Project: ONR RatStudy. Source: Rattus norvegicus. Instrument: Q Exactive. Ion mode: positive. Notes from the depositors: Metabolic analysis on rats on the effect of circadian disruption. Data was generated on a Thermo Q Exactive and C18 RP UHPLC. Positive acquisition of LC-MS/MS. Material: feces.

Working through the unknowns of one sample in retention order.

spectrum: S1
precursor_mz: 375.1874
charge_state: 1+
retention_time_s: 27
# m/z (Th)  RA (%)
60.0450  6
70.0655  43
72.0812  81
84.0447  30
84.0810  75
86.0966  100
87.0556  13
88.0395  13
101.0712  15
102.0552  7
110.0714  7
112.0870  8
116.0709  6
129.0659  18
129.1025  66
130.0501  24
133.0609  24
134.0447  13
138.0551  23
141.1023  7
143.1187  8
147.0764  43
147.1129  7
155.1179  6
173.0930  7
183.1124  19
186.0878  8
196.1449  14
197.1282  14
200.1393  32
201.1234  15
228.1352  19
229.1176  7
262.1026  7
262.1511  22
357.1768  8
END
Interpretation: Likely formula C15H26N4O7 ([M+H]+, ion C15H27N4O7+). (p = 0.82).
Peaks:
60.0450 = C2H6NO+
70.0655 = C4H8N+
72.0812 = C4H10N+
84.0447 = C4H6NO+
84.0810 = C5H10N+
86.0966 = C5H12N+
87.0556 = C3H7N2O+
88.0395 = C3H6NO2+
101.0712 = C4H9N2O+
102.0552 = C4H8NO2+
110.0714 = C5H8N3+
112.0870 = C5H10N3+
116.0709 = C5H10NO2+
129.0659 = C5H9N2O2+
129.1025 = C6H13N2O+
130.0501 = C5H8NO3+
133.0609 = C4H9N2O3+
134.0447 = C4H8NO4+
138.0551 = C7H8NO2+
141.1023 = C7H13N2O+
143.1187 = C7H15N2O+
147.0764 = C5H11N2O3+
147.1129 = C6H15N2O2+
155.1179 = C8H15N2O+
173.0930 = C7H13N2O3+
183.1124 = C9H15N2O2+
186.0878 = C7H12N3O3+
196.1449 = C10H18N3O+
197.1282 = C10H17N2O2+
200.1393 = C9H18N3O2+
201.1234 = C9H17N2O3+
228.1352 = C10H18N3O3+
229.1176 = C10H17N2O4+
262.1026 = C9H16N3O6+
357.1768 = C15H25N4O6+

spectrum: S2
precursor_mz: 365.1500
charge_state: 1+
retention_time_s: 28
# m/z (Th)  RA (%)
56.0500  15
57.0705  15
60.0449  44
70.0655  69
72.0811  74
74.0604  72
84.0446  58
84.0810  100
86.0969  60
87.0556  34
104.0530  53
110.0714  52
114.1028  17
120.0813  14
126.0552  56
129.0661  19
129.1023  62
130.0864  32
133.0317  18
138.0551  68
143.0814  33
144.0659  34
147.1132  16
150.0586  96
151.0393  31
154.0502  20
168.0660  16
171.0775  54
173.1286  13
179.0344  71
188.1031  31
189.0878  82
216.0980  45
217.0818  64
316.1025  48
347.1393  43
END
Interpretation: Likely formula C13H24N4O6S ([M+H]+, ion C13H25N4O6S+). A better scan would help confirm this. (p = 0.86).
Peaks:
56.0500 = C3H6N+
57.0705 = C4H9+
60.0449 = C2H6NO+
70.0655 = C4H8N+
72.0811 = C4H10N+
74.0604 = C3H8NO+
84.0446 = C4H6NO+
84.0810 = C5H10N+
86.0969 = C5H12N+
87.0556 = C3H7N2O+
104.0530 = C4H10NS+
110.0714 = C5H8N3+
114.1028 = C5H12N3+
120.0813 = C8H10N+
126.0552 = C6H8NO2+
129.0661 = C5H9N2O2+
129.1023 = C6H13N2O+
130.0864 = C6H12NO2+
133.0317 = C5H9O2S+
138.0551 = C7H8NO2+
143.0814 = C6H11N2O2+
144.0659 = C6H10NO3+
147.1132 = C6H15N2O2+
150.0586 = C5H12NO2S+
151.0393 = C8H7O3+
154.0502 = C7H8NO3+
168.0660 = C8H10NO3+
171.0775 = C7H11N2O3+
173.1286 = C8H17N2O2+
188.1031 = C7H14N3O3+
189.0878 = C7H13N2O4+
216.0980 = C8H14N3O4+
217.0818 = C8H13N2O5+
347.1393 = C13H23N4O5S+
Chance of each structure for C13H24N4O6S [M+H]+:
Asn-Thr-Met, CSCCC(NC(=O)C(NC(=O)C(N)CC(N)=O)C(C)O)C(=O)O: 39%
other: 61%

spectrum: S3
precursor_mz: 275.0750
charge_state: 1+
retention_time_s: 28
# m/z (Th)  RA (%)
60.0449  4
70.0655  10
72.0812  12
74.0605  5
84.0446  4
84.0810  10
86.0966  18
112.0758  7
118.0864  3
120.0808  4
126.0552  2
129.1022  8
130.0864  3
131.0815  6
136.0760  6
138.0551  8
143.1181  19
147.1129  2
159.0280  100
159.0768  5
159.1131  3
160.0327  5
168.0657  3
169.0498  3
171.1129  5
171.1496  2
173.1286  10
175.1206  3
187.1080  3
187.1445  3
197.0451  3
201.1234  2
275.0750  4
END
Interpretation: Likely Deoxyinosine, O=c1[nH]cnc2c1ncn2C1CC(O)C(CO)O1 (C10H12N4O4, [M+Na]+). (p = 0.72).
Peaks:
60.0449 = C2H6NO+
70.0655 = C4H8N+
72.0812 = C4H10N+
74.0605 = C3H8NO+
84.0810 = C5H10N+
112.0758 = C6H10NO+
120.0808 = C8H10N+
136.0760 = C8H10NO+
138.0551 = C7H8NO2+
159.0280 = C5H4N4NaO+
159.0768 = C6H11N2O3+
275.0750 = C10H12N4NaO4+ (precursor)
Chance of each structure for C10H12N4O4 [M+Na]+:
Deoxyinosine, O=c1[nH]cnc2c1ncn2C1CC(O)C(CO)O1: 72%
other: 28%

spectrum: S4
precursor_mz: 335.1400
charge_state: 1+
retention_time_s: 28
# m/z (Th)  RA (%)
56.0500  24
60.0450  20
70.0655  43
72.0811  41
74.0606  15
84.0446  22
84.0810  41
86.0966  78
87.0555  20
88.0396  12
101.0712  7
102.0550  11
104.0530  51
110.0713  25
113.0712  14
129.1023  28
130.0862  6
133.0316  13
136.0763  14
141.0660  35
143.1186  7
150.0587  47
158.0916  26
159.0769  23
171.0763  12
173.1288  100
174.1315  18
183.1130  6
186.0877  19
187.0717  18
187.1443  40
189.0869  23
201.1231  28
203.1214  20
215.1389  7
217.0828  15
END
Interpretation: By mass alone: 143.1186 C7H15N2O+, 136.0763 C8H10NO+, 113.0712 C5H9N2O+, 102.0550 C4H8NO2+, 101.0712 C4H9N2O+, 88.0396 C3H6NO2+, 87.0555 C3H7N2O+, 86.0966 C5H12N+, 84.0810 C5H10N+, 84.0446 C4H6NO+, 74.0606 C3H8NO+, 72.0811 C4H10N+, 70.0655 C4H8N+, 60.0450 C2H6NO+, 56.0500 C3H6N+. Often a marker: 86.0966 (leucine or isoleucine immonium), 84.0810 (lysine or pipecolate immonium), 84.0446 (glutamate or glutamine fragment); isomers are possible. No formula scored well. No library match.

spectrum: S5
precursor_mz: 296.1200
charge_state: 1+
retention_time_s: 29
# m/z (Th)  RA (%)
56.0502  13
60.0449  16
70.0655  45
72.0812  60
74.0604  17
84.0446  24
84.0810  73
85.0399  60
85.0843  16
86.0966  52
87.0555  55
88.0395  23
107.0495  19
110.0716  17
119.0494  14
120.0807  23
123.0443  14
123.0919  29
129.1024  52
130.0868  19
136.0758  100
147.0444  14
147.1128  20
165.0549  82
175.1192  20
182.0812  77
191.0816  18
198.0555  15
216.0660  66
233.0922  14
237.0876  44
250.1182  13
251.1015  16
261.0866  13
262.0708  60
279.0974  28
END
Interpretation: By mass alone: 123.0919 C7H11N2+, 88.0395 C3H6NO2+, 87.0555 C3H7N2O+, 86.0966 C5H12N+, 85.0399 C3H5N2O+, 84.0810 C5H10N+, 84.0446 C4H6NO+, 74.0604 C3H8NO+, 72.0812 C4H10N+, 70.0655 C4H8N+, 60.0449 C2H6NO+, 56.0502 C3H6N+. Often a marker: 86.0966 (leucine or isoleucine immonium), 84.0810 (lysine or pipecolate immonium), 84.0446 (glutamate or glutamine fragment); isomers are possible. No formula scored well. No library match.

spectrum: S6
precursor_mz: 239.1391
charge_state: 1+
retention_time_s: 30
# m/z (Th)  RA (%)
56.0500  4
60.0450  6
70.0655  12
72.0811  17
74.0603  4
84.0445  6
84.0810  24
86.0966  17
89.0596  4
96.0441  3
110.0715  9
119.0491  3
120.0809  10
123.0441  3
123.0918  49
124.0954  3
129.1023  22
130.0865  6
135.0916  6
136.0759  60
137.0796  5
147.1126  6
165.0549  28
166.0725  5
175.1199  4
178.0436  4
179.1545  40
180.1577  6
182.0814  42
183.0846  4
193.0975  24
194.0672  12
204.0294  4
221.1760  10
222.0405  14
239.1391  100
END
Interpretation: Likely formula C12H18N2O3 ([M+H]+, ion C12H19N2O3+). (p = 0.81).
Peaks:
56.0500 = C3H6N+
60.0450 = C2H6NO+
70.0655 = C4H8N+
72.0811 = C4H10N+
74.0603 = C3H8NO+
84.0445 = C4H6NO+
84.0810 = C5H10N+
86.0966 = C5H12N+
96.0441 = C5H6NO+
119.0491 = C8H7O+
120.0809 = C8H10N+
123.0441 = C7H7O2+
123.0918 = C7H11N2+
129.1023 = C6H13N2O+
130.0865 = C6H12NO2+
135.0916 = C8H11N2+
136.0759 = C8H10NO+
147.1126 = C6H15N2O2+
165.0549 = C9H9O3+
182.0814 = C9H12NO3+
193.0975 = C10H13N2O2+
239.1391 = C12H19N2O3+ (precursor)
Chance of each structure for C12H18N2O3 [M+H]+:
NCCCNC(Cc1ccc(O)cc1)C(=O)O: 36%
other: 64%

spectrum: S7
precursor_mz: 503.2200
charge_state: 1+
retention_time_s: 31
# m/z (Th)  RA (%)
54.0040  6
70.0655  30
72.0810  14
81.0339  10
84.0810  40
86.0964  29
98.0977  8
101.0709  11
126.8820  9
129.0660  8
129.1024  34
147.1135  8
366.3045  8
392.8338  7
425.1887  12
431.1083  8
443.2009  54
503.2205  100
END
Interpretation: Losses from the precursor: C2H4O2 to 443.2009. By mass alone: 101.0709 C4H9N2O+, 86.0964 C5H12N+, 84.0810 C5H10N+, 72.0810 C4H10N+, 70.0655 C4H8N+. Often a marker: 86.0964 (leucine or isoleucine immonium), 84.0810 (lysine or pipecolate immonium), 70.0655 (proline immonium); isomers are possible. No formula scored well. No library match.

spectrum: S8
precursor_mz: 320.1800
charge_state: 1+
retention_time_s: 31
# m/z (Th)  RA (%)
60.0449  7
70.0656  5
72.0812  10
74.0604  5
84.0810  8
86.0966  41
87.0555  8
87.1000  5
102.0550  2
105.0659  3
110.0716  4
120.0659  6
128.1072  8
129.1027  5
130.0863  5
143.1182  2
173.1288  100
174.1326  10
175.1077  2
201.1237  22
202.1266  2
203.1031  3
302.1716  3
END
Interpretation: Likely formula C13H25N3O6 ([M+H]+, ion C13H26N3O6+). (p = 0.96).
Peaks:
60.0449 = C2H6NO+
70.0656 = C4H8N+
72.0812 = C4H10N+
74.0604 = C3H8NO+
84.0810 = C5H10N+
86.0966 = C5H12N+
87.0555 = C3H7N2O+
120.0659 = C4H10NO3+
128.1072 = C7H14NO+
129.1027 = C6H13N2O+
130.0863 = C6H12NO2+
173.1288 = C8H17N2O2+
201.1237 = C9H17N2O3+
Chance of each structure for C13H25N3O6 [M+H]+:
Ser-Ile-Thr, CCC(C)C(NC(=O)C(N)CO)C(=O)NC(C(=O)O)C(C)O: 30%
Ser-Leu-Thr, CC(C)CC(NC(=O)C(N)CO)C(=O)NC(C(=O)O)C(C)O: 7%
other: 63%

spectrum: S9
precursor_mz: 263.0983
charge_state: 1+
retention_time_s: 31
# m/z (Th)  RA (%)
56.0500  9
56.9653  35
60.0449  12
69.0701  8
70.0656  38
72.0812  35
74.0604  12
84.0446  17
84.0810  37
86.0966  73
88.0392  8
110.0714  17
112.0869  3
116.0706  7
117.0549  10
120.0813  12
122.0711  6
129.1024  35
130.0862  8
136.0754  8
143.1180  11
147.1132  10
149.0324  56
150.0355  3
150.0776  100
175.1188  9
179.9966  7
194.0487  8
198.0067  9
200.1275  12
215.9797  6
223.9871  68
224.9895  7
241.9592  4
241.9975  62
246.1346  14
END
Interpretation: Best ion formula, uncertain: C12H15N4OS+. A better scan would help confirm this.

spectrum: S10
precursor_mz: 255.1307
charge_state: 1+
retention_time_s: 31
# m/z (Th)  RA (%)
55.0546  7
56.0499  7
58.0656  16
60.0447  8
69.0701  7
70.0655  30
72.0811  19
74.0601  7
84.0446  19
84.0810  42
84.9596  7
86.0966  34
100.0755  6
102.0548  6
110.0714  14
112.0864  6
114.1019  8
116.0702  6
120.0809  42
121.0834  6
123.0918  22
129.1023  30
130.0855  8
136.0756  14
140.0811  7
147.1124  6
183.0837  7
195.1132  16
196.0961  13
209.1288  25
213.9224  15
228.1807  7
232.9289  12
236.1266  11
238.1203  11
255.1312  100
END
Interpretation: Likely formula C10H20N2O4 ([M+Na]+, ion C10H20N2NaO4+). Class: Carboxylic acids and derivatives. This ion alone may not settle the call. (p = 0.84).
Peaks:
55.0546 = C4H7+
56.0499 = C3H6N+
58.0656 = C3H8N+
60.0447 = C2H6NO+
69.0701 = C5H9+
70.0655 = C4H8N+
72.0811 = C4H10N+
74.0601 = C3H8NO+
84.0446 = C4H6NO+
84.0810 = C5H10N+
86.0966 = C5H12N+
100.0755 = C5H10NO+
102.0548 = C4H8NO2+
116.0702 = C5H10NO2+
120.0809 = C8H10N+
123.0918 = C7H11N2+
129.1023 = C6H13N2O+
130.0855 = C6H12NO2+
136.0756 = C8H10NO+
147.1124 = C6H15N2O2+
195.1132 = C10H15N2O2+
196.0961 = C10H14NO3+
255.1312 = C10H20N2NaO4+ (precursor)

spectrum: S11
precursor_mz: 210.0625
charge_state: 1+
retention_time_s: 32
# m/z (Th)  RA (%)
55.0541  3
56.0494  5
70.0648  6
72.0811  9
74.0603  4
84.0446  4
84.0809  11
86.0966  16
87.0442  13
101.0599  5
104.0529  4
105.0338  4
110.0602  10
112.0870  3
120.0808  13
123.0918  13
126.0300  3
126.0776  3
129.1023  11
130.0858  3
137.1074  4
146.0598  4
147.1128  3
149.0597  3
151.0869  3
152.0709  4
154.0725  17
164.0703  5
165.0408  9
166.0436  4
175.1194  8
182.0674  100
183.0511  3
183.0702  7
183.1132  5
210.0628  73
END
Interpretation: Likely formula C7H7N5O3 ([M+H]+, ion C7H8N5O3+). (p = 0.84).
Peaks:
56.0494 = C3H6N+
70.0648 = C4H8N+
84.0446 = C4H6NO+
87.0442 = C4H7O2+
154.0725 = C5H8N5O+
165.0408 = C6H5N4O2+
182.0674 = C6H8N5O2+
210.0628 = C7H8N5O3+ (precursor)
Chance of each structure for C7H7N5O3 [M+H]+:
2-amino-8-methyl-3,5-dihydropteridine-4,6,7-trione, Cn1c(=O)c(=O)[nH]c2c(=O)[nH]c(N)nc21: 18%
2-amino-3-methyl-5,8-dihydropteridine-4,6,7-trione, Cn1c(N)nc2[nH]c(=O)c(=O)[nH]c2c1=O: 8%
Taylorflavin A, Cn1nc2[nH]c(=O)n(C)c(=O)c2nc1=O: 3%
other: 71%

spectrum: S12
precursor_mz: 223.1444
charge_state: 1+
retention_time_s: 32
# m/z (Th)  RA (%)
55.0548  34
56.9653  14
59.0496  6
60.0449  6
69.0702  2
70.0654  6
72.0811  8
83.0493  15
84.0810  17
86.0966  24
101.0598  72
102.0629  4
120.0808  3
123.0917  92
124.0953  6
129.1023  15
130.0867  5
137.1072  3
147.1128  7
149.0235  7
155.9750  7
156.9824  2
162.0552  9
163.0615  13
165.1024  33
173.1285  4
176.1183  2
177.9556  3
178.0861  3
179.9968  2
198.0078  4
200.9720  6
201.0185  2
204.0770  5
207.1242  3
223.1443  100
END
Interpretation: Best ion formula, uncertain: C12H19N2O2+. (p = 0.84).
Peaks:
55.0548 = C4H7+
59.0496 = C3H7O+
60.0449 = C2H6NO+
70.0654 = C4H8N+
72.0811 = C4H10N+
83.0493 = C5H7O+
84.0810 = C5H10N+
86.0966 = C5H12N+
101.0598 = C5H9O2+
123.0917 = C7H11N2+
129.1023 = C6H13N2O+
130.0867 = C6H12NO2+
147.1128 = C6H15N2O2+
165.1024 = C9H13N2O+
173.1285 = C8H17N2O2+
223.1443 = C12H19N2O2+ (precursor)

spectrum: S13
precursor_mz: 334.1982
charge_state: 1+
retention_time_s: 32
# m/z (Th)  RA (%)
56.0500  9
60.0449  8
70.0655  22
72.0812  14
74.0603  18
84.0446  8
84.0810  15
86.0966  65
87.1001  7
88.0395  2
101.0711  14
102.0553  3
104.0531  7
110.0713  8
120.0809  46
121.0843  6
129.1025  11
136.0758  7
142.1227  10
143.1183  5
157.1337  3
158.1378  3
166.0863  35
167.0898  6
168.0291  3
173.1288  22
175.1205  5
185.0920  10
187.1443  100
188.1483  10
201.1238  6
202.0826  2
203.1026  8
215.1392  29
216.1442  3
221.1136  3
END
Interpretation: Best ion formula, uncertain: C14H28N3O6+. (p = 0.79).
Peaks:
56.0500 = C3H6N+
60.0449 = C2H6NO+
70.0655 = C4H8N+
72.0812 = C4H10N+
74.0603 = C3H8NO+
84.0446 = C4H6NO+
84.0810 = C5H10N+
86.0966 = C5H12N+
101.0711 = C4H9N2O+
110.0713 = C5H8N3+
120.0809 = C8H10N+
129.1025 = C6H13N2O+
136.0758 = C8H10NO+
142.1227 = C8H16NO+
143.1183 = C7H15N2O+
166.0863 = C9H12NO2+
173.1288 = C8H17N2O2+
185.0920 = C8H13N2O3+
187.1443 = C9H19N2O2+
201.1238 = C9H17N2O3+
203.1026 = C8H15N2O4+
215.1392 = C10H19N2O3+
Chance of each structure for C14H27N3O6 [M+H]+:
Thr-Ile-Thr, CCC(C)C(NC(=O)C(N)C(C)O)C(=O)NC(C(=O)O)C(C)O: 7%
Thr-Leu-Thr, CC(C)CC(NC(=O)C(N)C(C)O)C(=O)NC(C(=O)O)C(C)O: 4%
other: 89%

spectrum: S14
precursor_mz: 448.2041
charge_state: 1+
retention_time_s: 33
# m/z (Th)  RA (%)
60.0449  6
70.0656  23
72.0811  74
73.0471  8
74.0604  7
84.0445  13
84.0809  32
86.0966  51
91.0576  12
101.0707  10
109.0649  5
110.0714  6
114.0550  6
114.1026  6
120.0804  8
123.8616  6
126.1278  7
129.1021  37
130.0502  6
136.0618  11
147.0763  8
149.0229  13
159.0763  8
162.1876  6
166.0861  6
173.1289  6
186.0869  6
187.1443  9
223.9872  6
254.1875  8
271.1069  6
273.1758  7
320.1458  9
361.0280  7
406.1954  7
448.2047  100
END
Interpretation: By mass alone: 159.0763 C6H11N2O3+, 147.0763 C5H11N2O3+, 130.0502 C5H8NO3+, 126.1278 C8H16N+, 120.0804 C8H10N+, 114.0550 C5H8NO2+, 101.0707 C4H9N2O+, 86.0966 C5H12N+, 84.0809 C5H10N+, 84.0445 C4H6NO+, 74.0604 C3H8NO+, 72.0811 C4H10N+, 70.0656 C4H8N+, 60.0449 C2H6NO+. Often a marker: 86.0966 (leucine or isoleucine immonium), 84.0809 (lysine or pipecolate immonium), 84.0445 (glutamate or glutamine fragment); isomers are possible. No formula scored well. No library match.

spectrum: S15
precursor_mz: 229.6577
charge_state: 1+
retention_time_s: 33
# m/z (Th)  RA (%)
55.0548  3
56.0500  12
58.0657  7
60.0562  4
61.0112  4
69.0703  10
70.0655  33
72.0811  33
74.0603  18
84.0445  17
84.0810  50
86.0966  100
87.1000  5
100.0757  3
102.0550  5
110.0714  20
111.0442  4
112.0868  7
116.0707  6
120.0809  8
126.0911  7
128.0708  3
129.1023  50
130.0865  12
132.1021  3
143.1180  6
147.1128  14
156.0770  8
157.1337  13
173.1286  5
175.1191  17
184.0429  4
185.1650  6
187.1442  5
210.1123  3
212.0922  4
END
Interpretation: No formula scored well. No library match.

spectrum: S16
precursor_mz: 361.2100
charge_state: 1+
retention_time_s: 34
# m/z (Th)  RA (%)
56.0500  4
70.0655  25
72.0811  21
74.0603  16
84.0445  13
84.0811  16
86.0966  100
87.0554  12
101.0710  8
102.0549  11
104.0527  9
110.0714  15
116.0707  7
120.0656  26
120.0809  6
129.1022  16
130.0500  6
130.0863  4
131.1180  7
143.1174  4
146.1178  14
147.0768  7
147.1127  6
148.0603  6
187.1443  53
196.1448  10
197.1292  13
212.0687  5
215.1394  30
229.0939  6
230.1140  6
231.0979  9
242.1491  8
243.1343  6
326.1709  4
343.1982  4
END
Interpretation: [M+H]+ of C15H28N4O6; a weak lead is Leu-Gln-Thr, CC(C)CC(N)C(=O)NC(CCC(N)=O)C(=O)NC(C(=O)O)C(C)O or something close to it. (p = 0.52).
Peaks:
70.0655 = C4H8N+
72.0811 = C4H10N+
74.0603 = C3H8NO+
84.0445 = C4H6NO+
84.0811 = C5H10N+
86.0966 = C5H12N+
87.0554 = C3H7N2O+
101.0710 = C4H9N2O+
102.0549 = C4H8NO2+
110.0714 = C5H8N3+
116.0707 = C5H10NO2+
120.0656 = C4H10NO3+
120.0809 = C8H10N+
129.1022 = C6H13N2O+
130.0500 = C5H8NO3+
131.1180 = C6H15N2O+
143.1174 = C7H15N2O+
146.1178 = C7H16NO2+
147.0768 = C5H11N2O3+
147.1127 = C6H15N2O2+
148.0603 = C5H10NO4+
187.1443 = C9H19N2O2+
196.1448 = C10H18N3O+
197.1292 = C10H17N2O2+
215.1394 = C10H19N2O3+
229.0939 = C8H13N4O4+
230.1140 = C9H16N3O4+
231.0979 = C9H15N2O5+
242.1491 = C11H20N3O3+
243.1343 = C11H19N2O4+
Chance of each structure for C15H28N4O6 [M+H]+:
Leu-Gln-Thr, CC(C)CC(N)C(=O)NC(CCC(N)=O)C(=O)NC(C(=O)O)C(C)O: 33%
Leu-Thr-Gln, CC(C)CC(N)C(=O)NC(C(=O)NC(CCC(N)=O)C(=O)O)C(C)O: 5%
Ile-Gln-Thr, CCC(C)C(N)C(=O)NC(CCC(N)=O)C(=O)NC(C(=O)O)C(C)O: 5%
other: 57%
